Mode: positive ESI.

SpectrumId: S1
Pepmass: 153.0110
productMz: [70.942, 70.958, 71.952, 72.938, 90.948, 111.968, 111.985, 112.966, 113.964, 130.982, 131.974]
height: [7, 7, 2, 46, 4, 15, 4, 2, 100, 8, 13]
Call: Reads as inorganic or metal-containing ion. Confidence 0.80. Observed at 797 s.

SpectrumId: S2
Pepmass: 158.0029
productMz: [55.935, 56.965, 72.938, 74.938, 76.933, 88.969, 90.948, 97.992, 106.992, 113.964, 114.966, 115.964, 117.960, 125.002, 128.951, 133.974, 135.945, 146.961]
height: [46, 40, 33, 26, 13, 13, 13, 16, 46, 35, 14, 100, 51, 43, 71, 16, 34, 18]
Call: Reads as inorganic or metal-containing ion. Confidence 0.80. Observed at 797 s.

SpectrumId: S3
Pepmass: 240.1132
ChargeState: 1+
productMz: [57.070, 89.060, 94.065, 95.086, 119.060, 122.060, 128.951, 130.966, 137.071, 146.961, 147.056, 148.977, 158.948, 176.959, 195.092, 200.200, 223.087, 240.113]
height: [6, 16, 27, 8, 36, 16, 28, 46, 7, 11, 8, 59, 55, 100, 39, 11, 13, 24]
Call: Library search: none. Formula: undetermined. Neutral losses: NH3 to 223.087, CH3NO to 195.092. Small ions: 122.060 C7H8NO+, 119.060 C7H7N2+, 95.086 C7H11+, 94.065 C6H8N+, 89.060 C4H9O2+. Often a marker: 89.060 (polyethylene glycol unit); isomers are possible. Observed at 802 s.

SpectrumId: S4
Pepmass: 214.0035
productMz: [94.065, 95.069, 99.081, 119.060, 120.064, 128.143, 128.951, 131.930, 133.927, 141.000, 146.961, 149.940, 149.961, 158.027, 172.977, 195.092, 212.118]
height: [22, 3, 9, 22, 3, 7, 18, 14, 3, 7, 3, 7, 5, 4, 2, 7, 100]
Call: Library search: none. Formula: undetermined. Observed at 806 s.

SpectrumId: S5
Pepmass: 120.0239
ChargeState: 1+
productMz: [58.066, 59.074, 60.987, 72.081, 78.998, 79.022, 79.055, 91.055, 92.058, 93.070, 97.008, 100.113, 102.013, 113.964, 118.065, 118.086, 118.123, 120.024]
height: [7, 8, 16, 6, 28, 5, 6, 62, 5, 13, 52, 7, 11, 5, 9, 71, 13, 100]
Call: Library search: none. Formula: undetermined. Neutral losses: H2O to 102.013. Observed at 810 s.

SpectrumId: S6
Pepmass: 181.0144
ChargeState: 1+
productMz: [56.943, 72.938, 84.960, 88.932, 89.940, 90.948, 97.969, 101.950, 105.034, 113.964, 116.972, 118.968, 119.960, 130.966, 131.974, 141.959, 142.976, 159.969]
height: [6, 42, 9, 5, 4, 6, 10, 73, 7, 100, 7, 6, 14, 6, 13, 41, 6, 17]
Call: Reads as inorganic or metal-containing ion. Confidence 0.65. Observed at 812 s.

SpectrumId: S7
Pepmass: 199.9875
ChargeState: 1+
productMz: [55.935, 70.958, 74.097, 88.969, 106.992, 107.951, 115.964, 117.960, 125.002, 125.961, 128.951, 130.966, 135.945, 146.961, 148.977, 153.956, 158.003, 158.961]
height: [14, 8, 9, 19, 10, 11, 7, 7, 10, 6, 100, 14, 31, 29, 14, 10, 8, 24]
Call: Reads as inorganic or metal-containing ion. Confidence 0.80. Observed at 813 s.

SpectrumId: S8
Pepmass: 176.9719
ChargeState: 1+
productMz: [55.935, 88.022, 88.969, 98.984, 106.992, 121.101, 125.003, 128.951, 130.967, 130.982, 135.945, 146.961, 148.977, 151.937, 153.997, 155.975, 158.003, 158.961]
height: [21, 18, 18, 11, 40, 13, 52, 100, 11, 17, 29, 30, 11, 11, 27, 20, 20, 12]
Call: Reads as inorganic or metal-containing ion. Confidence 0.65. Observed at 814 s.

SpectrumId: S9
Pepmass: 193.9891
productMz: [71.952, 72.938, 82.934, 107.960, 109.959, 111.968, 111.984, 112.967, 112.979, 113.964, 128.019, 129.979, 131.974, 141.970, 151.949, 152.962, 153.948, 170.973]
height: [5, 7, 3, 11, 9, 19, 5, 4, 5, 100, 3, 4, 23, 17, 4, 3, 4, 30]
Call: Reads as inorganic or metal-containing ion. Confidence 0.80. Observed at 814 s.

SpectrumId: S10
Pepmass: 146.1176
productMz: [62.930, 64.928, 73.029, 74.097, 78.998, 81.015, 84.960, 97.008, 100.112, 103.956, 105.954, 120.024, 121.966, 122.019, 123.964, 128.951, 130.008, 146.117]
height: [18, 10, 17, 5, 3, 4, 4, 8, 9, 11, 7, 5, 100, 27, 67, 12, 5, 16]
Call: Best ion formula, uncertain: C7H16NO2+. Much of the strong signal is not assigned to this ion. Observed at 814 s.

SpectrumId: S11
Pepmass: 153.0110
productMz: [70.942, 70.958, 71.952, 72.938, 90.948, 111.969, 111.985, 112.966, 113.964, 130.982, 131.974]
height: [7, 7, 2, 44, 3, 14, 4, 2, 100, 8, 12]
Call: Reads as inorganic or metal-containing ion. Confidence 0.80. Observed at 819 s.

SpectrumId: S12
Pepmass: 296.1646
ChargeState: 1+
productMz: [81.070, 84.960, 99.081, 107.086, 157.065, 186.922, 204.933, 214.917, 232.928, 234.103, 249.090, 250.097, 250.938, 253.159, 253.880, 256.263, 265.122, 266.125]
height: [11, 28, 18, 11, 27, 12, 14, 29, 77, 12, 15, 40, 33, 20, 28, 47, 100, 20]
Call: The ion is C19H22NO2+. Much of the strong signal is not assigned to this ion. Observed at 820 s.

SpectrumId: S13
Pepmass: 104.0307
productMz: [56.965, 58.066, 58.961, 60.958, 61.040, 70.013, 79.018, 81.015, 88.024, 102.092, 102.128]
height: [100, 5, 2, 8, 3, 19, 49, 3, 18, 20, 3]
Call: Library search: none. Formula: undetermined. Observed at 821 s.

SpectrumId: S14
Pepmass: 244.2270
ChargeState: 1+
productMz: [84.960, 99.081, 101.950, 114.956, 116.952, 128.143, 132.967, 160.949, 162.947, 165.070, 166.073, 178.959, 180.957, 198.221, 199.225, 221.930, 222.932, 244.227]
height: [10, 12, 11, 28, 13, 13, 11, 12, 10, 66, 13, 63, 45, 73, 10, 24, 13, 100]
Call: Likely formula C14H29NO2 ([M+H]+, ion C14H30NO2+). Much of the strong signal is not assigned to this ion. Observed at 823 s.

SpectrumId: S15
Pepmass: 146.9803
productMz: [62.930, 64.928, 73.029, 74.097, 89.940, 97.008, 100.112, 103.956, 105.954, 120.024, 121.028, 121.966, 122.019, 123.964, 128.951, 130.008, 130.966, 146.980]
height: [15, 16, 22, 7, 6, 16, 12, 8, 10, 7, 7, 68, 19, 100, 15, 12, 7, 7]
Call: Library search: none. Formula: undetermined. Observed at 823 s.

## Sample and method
Source: Nelumbo nucifera
Instrument: Q Exactive
Study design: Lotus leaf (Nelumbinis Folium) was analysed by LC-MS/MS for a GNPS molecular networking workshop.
Method: Q Exactive
Material: leaf
Dataset: Workshop molecular network
Tags: Lotus leaf (Nelumbinis Folium), GNPS
